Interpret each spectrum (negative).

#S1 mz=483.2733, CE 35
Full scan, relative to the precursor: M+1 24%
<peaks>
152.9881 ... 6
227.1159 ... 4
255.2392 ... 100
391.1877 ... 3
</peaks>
Ion formula probably C22H44O9P-. This scan alone may not settle the call. Much of the strong signal is not assigned to this ion. It comes off at 86.4 min.

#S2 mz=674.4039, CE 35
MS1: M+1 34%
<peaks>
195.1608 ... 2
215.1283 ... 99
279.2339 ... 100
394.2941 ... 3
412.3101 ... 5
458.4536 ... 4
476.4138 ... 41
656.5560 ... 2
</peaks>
Ranked ion formulas (unconfirmed): C34H61NO10P- 0.88. The first would be C34H62NO10P as [M-H]-. Under C34H61NO10P-: fragment formulas: 279.2339 C18H31O2-, 215.1283 C11H19O4-. It comes off at 86.4 min.

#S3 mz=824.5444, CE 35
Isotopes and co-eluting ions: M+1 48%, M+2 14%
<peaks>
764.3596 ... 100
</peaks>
Ion formula probably C45H79NO10P-. This scan alone may not settle the call. Much of the strong signal is not assigned to this ion. It comes off at 86.5 min.

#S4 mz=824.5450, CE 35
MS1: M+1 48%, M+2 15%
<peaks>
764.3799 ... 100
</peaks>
Ion formula probably C45H79NO10P-. This scan alone may not settle the call. Much of the strong signal is not assigned to this ion. It comes off at 86.6 min.

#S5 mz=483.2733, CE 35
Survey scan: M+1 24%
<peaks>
152.9965 ... 5 C3H6O5P-
227.0663 ... 4
255.2338 ... 100 C16H31O2-
391.2881 ... 3
</peaks>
A weak lead: LPG 16:0, C22H45O9P, [M-H]-. Estimated probability 0.54. It comes off at 86.7 min.

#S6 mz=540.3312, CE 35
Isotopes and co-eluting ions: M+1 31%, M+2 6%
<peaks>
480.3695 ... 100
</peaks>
Ion formula C25H51NO9P-; adduct and structure open. This scan alone may not settle the call. Much of the strong signal is not assigned to this ion. It comes off at 86.7 min.

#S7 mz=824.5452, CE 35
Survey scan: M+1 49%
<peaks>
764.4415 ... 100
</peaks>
Ion formula probably C45H79NO10P-. This scan alone may not settle the call. Much of the strong signal is not assigned to this ion. It comes off at 86.9 min.

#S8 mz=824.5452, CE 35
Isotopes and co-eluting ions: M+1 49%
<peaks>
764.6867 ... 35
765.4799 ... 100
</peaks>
Ion formula probably C45H79NO10P-. This scan alone may not settle the call. Much of the strong signal is not assigned to this ion. It comes off at 86.9 min.

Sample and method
Listed for the study as a whole: Petroselinum crispum, blank sample
Mass spectrometer: LTQ-FT (Thermo Fisher Scientific)
Sample metadata: organism: Petroselinum crispum; tissue: shoot; cultivar: Paramount
Project: LC-MS analysis of parsley
